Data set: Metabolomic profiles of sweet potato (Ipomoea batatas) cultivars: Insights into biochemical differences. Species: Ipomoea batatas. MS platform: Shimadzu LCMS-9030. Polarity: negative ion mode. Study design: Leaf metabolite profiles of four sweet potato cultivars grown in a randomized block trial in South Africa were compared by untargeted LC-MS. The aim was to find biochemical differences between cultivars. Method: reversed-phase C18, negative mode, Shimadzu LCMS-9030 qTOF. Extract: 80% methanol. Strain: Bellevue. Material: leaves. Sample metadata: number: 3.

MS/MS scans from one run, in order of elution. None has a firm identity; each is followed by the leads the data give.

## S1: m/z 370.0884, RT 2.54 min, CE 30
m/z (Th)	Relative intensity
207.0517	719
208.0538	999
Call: Best ion formula, uncertain: C16H17O10-. The selected precursor is its M+1 isotope peak.

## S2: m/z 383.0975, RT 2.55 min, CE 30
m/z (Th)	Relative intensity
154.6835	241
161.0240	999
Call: C17H19O10-; most likely C17H20O10 as [M-H]-. No structure assigned. This scan alone may not settle the call. Confidence 0.78.
Peaks:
- 161.0240 C9H5O3-

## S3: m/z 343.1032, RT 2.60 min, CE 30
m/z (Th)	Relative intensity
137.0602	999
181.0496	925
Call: Best ion formula, uncertain: C15H19O9-. Confidence 0.64.
Peaks:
- 137.0602 C8H9O2-
- 181.0496 C9H9O4-

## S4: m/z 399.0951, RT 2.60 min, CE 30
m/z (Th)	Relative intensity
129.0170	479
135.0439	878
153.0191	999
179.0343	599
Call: Best ion formula, uncertain: C17H19O11-. Confidence 0.59.
Peaks:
- 135.0439 C8H7O2-
- 153.0191 C7H5O4-
- 179.0343 C9H7O4-

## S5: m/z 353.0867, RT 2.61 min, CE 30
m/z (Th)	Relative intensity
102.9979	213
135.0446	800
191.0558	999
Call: [M-H]- of C16H18O9; best candidate, uncertain: Chlorogenic Acid, O=C(C=Cc1ccc(O)c(O)c1)OC1CC(O)(C(=O)O)CC(O)C1O. This scan alone may not settle the call. Confidence 0.68.
Peaks:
- 135.0446 C8H7O2-
- 191.0558 C7H11O6-
Structure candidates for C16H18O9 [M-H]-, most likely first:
- Chlorogenic Acid, O=C(C=Cc1ccc(O)c(O)c1)OC1CC(O)(C(=O)O)CC(O)C1O 0.68
- Cryptochlorogenic acid, O=C(C=Cc1ccc(O)c(O)c1)OC1C(O)CC(O)(C(=O)O)CC1O 0.03
- not listed 0.29

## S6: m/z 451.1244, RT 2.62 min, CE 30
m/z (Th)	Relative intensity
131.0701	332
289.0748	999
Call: Composition C21H23O11-; not identified further. This scan alone may not settle the call.

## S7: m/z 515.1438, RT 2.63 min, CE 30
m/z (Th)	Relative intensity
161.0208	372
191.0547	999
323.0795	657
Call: Best ion formula, uncertain: C22H27O14-. This scan alone may not settle the call.

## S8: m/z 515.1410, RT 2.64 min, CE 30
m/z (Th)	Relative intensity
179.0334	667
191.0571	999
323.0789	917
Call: Composition C22H27O14-; not identified further. This scan alone may not settle the call.
